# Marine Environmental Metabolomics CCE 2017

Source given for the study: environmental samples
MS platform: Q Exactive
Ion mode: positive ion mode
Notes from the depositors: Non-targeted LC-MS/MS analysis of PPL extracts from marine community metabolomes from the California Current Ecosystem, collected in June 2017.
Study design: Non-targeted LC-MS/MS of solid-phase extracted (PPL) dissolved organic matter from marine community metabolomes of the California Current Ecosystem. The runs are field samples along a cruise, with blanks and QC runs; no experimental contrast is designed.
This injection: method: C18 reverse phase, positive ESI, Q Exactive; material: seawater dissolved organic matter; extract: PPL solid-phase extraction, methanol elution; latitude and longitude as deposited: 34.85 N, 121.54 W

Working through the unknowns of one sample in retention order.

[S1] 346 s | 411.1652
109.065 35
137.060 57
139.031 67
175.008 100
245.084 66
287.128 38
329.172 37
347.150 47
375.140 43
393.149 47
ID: Ion C20H27O9+, likely [M+H]+ of C20H26O9; structure open.
Fragment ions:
109.065 = C7H9O+
137.060 = C8H9O2+
175.008 = C2H7O9+
287.128 = C17H19O4+
347.150 = C19H23O6+

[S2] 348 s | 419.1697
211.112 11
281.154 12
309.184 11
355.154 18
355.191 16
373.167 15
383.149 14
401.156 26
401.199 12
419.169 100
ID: Ion formula C22H27O8+; adduct and structure open. A better scan would help confirm this.
Fragment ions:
211.112 = C15H15O+
281.154 = C19H21O2+
355.154 = C21H23O5+
383.149 = C22H23O6+
419.169 = C22H27O8+ precursor

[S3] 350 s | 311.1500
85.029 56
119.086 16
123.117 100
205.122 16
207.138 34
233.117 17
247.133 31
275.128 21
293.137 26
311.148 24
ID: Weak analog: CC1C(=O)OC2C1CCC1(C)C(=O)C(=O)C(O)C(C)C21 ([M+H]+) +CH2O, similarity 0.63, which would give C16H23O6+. Tentative formulas, best first: C17H19N4O2+ (score 0.50, explains 75%). Losses from the precursor: 2 H2O to 275.128. Fragments with one fitting formula: 123.117 C9H15+, 119.086 C9H11+, 85.029 C4H5O2+.

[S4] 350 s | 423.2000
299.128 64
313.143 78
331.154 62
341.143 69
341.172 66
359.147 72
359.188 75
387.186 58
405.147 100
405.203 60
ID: Tentative composition C22H31O8+.
Fragment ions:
313.143 = C19H21O4+
331.154 = C19H23O5+

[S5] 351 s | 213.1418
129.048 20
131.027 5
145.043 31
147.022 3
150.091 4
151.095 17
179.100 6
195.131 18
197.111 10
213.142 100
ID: Losses from the precursor: H2O to 195.131.

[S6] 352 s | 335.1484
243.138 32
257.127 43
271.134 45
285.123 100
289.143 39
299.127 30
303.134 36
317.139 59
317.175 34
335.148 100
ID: Ion C18H23O6+, likely [M+H]+ of C18H22O6; structure open.
Fragment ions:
243.138 = C16H19O2+
271.134 = C17H19O3+
289.143 = C17H21O4+
299.127 = C18H19O4+
317.139 = C18H21O5+
335.148 = C18H23O6+ precursor

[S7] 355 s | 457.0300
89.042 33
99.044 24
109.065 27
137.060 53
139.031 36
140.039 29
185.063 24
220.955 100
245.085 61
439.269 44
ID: Fragments with one fitting formula: 109.065 C7H9O+, 99.044 C5H7O2+.

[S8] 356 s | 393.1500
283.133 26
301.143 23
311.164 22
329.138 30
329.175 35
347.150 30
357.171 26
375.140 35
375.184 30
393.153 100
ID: Likely calcium adduct ion: CaC15H31NO6S+.

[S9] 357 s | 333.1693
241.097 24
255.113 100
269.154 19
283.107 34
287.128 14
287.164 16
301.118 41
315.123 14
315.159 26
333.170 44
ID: Tentative composition C19H25O5+. A better scan would help confirm this.

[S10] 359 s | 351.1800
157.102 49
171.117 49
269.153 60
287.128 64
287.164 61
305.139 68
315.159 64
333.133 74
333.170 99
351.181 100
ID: Ion C19H27O6+, likely [M+H]+ of C19H26O6; structure open.
Fragment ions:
157.102 = C12H13+
171.117 = C13H15+
269.153 = C18H21O2+
287.128 = C17H19O4+
287.164 = C18H23O3+
305.139 = C17H21O5+
315.159 = C19H23O4+
333.170 = C19H25O5+
351.181 = C19H27O6+ precursor

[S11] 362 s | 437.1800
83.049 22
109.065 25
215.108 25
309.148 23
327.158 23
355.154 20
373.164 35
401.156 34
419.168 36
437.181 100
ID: Tentative composition C22H29O9+.
Fragment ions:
83.049 = C5H7O+
109.065 = C7H9O+
215.108 = C14H15O2+
309.148 = C20H21O3+
327.158 = C20H23O4+
355.154 = C21H23O5+
373.164 = C21H25O6+
437.181 = C22H29O9+ precursor

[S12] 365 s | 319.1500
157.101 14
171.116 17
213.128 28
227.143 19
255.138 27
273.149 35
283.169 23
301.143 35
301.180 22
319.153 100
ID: Fragments with one fitting formula: 157.101 C12H13+.

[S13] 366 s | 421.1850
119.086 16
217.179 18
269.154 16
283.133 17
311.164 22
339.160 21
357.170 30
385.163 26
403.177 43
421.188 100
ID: Ion C22H29O8+, likely [M+H]+ of C22H28O8; structure open.
Fragment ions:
119.086 = C9H11+
269.154 = C18H21O2+
283.133 = C18H19O3+
311.164 = C20H23O3+
339.160 = C21H23O4+
357.170 = C21H25O5+
385.163 = C22H25O6+
421.188 = C22H29O8+ precursor

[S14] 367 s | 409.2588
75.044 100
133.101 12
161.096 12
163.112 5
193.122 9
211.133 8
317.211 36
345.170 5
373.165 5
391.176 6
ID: Tentative composition C23H37O6+.
Fragment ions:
75.044 = C3H7O2+
161.096 = C11H13O+
163.112 = C11H15O+
193.122 = C12H17O2+
211.133 = C12H19O3+
317.211 = C20H29O3+

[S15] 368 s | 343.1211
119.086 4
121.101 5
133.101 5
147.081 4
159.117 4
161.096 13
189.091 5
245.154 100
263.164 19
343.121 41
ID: Ion C16H23O6S+, likely [M+H]+ of C16H22O6S; structure open.
Fragment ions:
119.086 = C9H11+
121.101 = C9H13+
147.081 = C10H11O+
159.117 = C12H15+
161.096 = C11H13O+
189.091 = C12H13O2+
245.154 = C16H21O2+
263.164 = C16H23O3+
343.121 = C16H23O6S+ precursor
